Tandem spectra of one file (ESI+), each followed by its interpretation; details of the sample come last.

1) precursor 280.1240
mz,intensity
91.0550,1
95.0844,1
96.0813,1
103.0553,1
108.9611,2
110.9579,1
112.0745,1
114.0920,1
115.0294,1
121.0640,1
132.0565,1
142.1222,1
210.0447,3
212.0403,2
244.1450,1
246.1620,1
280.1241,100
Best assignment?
Fragments with one fitting formula: 103.0553 C8H7+. tR 4.9 min.

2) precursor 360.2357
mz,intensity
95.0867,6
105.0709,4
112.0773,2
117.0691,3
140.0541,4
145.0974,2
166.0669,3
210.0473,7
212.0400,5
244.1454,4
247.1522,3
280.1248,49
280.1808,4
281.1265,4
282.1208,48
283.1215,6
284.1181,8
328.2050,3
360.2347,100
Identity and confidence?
Best ion formula, uncertain: C22H34NOS+. A better scan would help confirm this. tR 4.9 min.

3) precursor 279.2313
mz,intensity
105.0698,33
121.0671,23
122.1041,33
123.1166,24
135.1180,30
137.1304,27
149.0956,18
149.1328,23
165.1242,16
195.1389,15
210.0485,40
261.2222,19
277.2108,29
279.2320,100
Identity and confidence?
The ion is C18H31O2+. A better scan would help confirm this. tR 5.2 min.

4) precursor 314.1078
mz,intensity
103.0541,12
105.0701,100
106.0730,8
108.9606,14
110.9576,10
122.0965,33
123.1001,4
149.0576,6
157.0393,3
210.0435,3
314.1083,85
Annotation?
Tentatively Caracolamide A, O=C(CCCCCC=C(Cl)Cl)NCCc1ccccc1 or a related isomer (C16H21Cl2NO, [M+H]+). tR 5.3 min.
Assigned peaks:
- 314.1083 precursor
- 122.0965 C8H12N+
- 108.9606 C3H3Cl2+
- 105.0701 C8H9+
- 103.0541 C8H7+
Ranked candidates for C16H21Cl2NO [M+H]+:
- Caracolamide A, O=C(CCCCCC=C(Cl)Cl)NCCc1ccccc1 (38%)
- none of these (62%)

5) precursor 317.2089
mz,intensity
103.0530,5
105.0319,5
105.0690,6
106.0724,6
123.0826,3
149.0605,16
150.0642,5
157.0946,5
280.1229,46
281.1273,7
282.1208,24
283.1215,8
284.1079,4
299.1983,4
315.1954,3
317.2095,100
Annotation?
Best ion formula, uncertain: C20H29O3+. A better scan would help confirm this. tR 5.5 min.

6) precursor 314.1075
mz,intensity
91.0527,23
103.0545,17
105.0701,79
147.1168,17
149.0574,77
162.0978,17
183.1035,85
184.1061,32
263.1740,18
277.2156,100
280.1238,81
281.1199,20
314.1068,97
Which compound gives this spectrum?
Fragments with one fitting formula: 147.1168 C11H15+, 105.0701 C8H9+, 103.0545 C8H7+. tR 5.6 min.

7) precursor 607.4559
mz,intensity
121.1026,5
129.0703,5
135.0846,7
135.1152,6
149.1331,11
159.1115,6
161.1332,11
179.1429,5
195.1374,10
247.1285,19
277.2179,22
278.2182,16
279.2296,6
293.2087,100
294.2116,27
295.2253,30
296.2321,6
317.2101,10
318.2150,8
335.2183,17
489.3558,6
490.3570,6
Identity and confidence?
Fragments with one fitting formula: 161.1332 C12H17+, 149.1331 C11H17+, 129.0703 C10H9+. tR 5.7 min.

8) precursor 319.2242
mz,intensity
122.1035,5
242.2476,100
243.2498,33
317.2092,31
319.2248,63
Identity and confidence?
The ion is C18H32NaO3+. A better scan would help confirm this. Much of the strong signal is not assigned to this ion. tR 6.3 min.

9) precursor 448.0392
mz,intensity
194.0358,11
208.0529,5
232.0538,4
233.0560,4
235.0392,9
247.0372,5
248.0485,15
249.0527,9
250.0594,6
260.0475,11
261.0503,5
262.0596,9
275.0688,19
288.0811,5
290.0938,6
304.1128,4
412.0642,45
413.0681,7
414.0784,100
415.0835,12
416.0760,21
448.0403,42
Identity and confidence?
Reads as metal adduct ion. tR 7.0 min.

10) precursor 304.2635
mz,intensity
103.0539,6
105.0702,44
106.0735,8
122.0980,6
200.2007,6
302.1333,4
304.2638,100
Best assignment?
Likely Phenylethylamide 303.3, CCCCCCCCCCCC(=O)NCCc1ccccc1 or a close isomer (C20H33NO, [M+H]+). Likely class: Fatty Acyls. tR 7.3 min.
Assigned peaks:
- 304.2638 precursor
- 200.2007 C12H26NO+
- 105.0702 C8H9+
- 103.0539 C8H7+
Ranked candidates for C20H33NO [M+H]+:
- Phenylethylamide 303.3, CCCCCCCCCCCC(=O)NCCc1ccccc1 (77%)
- none of these (23%)

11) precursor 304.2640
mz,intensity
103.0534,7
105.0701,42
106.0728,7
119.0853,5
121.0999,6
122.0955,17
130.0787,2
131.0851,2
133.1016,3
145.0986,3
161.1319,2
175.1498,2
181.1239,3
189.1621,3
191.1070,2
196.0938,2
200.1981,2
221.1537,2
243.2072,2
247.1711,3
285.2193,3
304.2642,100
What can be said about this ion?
The ion is C20H34NO+. A better scan would help confirm this. tR 7.4 min.
Assigned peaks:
- 304.2642 precursor
- 161.1319 C12H17+
- 133.1016 C10H13+
- 131.0851 C10H11+
- 122.0955 C8H12N+
- 119.0853 C9H11+
- 105.0701 C8H9+
- 103.0534 C8H7+
Ranked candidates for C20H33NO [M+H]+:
- COC1CCC2(C)C(=CCC3C2CCC2(C)C(N)CCC32)C1 (8%)
- CNC1CCC2C3CCC4CC(O)C=CC4(C)C3CCC12C (8%)
- CC12CCC(N)CC1=CCC1C2CCC2(C)C1CCC2(C)O (4%)
- none of these (80%)

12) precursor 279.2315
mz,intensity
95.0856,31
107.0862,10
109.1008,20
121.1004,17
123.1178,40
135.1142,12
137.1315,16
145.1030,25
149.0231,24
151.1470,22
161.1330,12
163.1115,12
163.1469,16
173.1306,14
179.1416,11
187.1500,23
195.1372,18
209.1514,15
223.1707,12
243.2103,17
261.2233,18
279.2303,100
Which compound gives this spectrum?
Likely the lipid FA 18:3 (C18H30O2, [M+H]+). tR 7.4 min.
Assigned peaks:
- 279.2303 precursor
- 243.2103 C18H27+ (loss of 2 H2O)
- 223.1707 C14H23O2+ (loss of C4H8)
- 195.1372 C12H19O2+ (loss of C6H12)
- 163.1115 C11H15O+
- 161.1330 C12H17+
- 151.1470 C11H19+
- 137.1315 C10H17+
- 123.1178 C9H15+
- 121.1004 C9H13+
- 109.1008 C8H13+
- 107.0862 C8H11+
- 95.0856 C7H11+

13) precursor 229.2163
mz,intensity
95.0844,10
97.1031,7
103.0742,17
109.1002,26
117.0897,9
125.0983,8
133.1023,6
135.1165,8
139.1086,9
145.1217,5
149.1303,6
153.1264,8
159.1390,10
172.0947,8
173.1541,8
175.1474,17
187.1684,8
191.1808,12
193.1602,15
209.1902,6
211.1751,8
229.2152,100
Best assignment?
The ion is C14H29O2+. A better scan would help confirm this. tR 7.5 min.

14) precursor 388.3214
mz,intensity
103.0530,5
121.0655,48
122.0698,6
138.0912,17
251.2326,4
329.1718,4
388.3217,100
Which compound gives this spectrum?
C25H42NO2+; most likely C25H41NO2 as [M+H]+. No structure assigned. Likely class: Phenols. tR 8.0 min.
Assigned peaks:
- 388.3217 precursor
- 138.0912 C8H12NO+
- 121.0655 C8H9O+

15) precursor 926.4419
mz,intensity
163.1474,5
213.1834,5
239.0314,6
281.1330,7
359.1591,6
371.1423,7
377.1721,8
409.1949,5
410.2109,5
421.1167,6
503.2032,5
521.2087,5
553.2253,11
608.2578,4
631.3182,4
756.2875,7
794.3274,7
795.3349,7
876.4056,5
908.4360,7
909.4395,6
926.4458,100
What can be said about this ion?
[M+H]+ of C44H71N5O10S3, probably Hoiamide A, CCCC(C)C(O)C(C)C1OC(=O)C(C(C)O)NC(=O)C(C(C)C)OC(=O)C(C)C(O)C(C(C)CC)NC(=O)C2(C)CSC(=N2)C2(C)CSC(=N2)c2csc(n2)CC(OC)C1C. Likely class: Peptidomimetics. tR 8.0 min.
Assigned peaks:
- 926.4458 precursor
- 909.4395 C44H71N5O9S3+•
- 908.4360 C44H70N5O9S3+ (loss of H2O)
- 876.4056 C43H66N5O8S3+ (loss of CH6O2)
- 795.3349 C39H59N2O9S3+
- 756.2875 C36H54NO10S3+
- 163.1474 C12H19+
Ranked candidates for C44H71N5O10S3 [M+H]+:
- Hoiamide A, CCCC(C)C(O)C(C)C1OC(=O)C(C(C)O)NC(=O)C(C(C)C)OC(=O)C(C)C(O)C(C(C)CC)NC(=O)C2(C)CSC(=N2)C2(C)CSC(=N2)c2csc(n2)CC(OC)C1C (81%)
- none of these (19%)

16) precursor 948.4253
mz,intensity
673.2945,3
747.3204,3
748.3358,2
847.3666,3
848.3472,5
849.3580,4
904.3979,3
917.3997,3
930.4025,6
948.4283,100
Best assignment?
Best ion formula, uncertain: C44H71N5NaO10S3+. Another ion of the same compound would help confirm this. tR 8.0 min.

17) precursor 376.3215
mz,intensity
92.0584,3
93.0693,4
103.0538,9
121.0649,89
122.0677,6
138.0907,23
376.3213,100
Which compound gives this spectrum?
Likely N-[2-(4-hydroxyphenyl)ethyl]hexadecanamide, CCCCCCCCCCCCCCCC(=O)NCCc1ccc(O)cc1 or a close isomer (C24H41NO2, [M+H]+). Likely class: Phenols. tR 8.2 min.
Assigned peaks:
- 376.3213 precursor
- 138.0907 C8H12NO+
- 121.0649 C8H9O+
- 103.0538 C8H7+
- 93.0693 C7H9+
Ranked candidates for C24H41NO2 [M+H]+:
- N-[2-(4-hydroxyphenyl)ethyl]hexadecanamide, CCCCCCCCCCCCCCCC(=O)NCCc1ccc(O)cc1 (48%)
- none of these (52%)

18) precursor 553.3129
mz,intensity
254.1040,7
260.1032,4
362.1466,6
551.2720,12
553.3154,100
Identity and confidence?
The ion is C31H46NaO7+. Another ion of the same compound would help confirm this. tR 8.2 min.

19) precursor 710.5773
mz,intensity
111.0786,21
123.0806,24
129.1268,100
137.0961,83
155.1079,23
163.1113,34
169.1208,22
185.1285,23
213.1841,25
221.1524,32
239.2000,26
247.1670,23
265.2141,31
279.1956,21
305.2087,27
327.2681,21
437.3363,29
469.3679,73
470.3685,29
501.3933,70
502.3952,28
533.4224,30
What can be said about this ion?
No annotation. tR 8.2 min.

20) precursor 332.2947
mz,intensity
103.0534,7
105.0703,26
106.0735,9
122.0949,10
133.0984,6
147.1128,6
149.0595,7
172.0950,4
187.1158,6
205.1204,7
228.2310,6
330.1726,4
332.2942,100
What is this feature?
The ion is C22H38NO+. A better scan would help confirm this. tR 8.5 min.

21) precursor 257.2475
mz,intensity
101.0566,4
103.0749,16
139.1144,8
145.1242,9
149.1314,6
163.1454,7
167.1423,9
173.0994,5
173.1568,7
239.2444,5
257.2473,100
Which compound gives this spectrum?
C16H33O2+; most likely C16H32O2 as [M+H]+. No structure assigned. tR 8.6 min.

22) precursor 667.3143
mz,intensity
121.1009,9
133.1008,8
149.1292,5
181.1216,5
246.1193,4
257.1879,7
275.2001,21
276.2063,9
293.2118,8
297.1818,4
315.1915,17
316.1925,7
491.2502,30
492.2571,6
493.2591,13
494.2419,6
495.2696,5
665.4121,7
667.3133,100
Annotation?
Fragments with one fitting formula: 133.1008 C10H13+, 121.1009 C9H13+. Formula candidates: C41H44N2NaO5+ 0.36. tR 8.6 min.

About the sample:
Source: Cyanobacteria
Mass spectrometer: maXis
Dataset: Cyanobacteria Plate 32 33 34
Tags: cyanobacterial extracts
MassIVE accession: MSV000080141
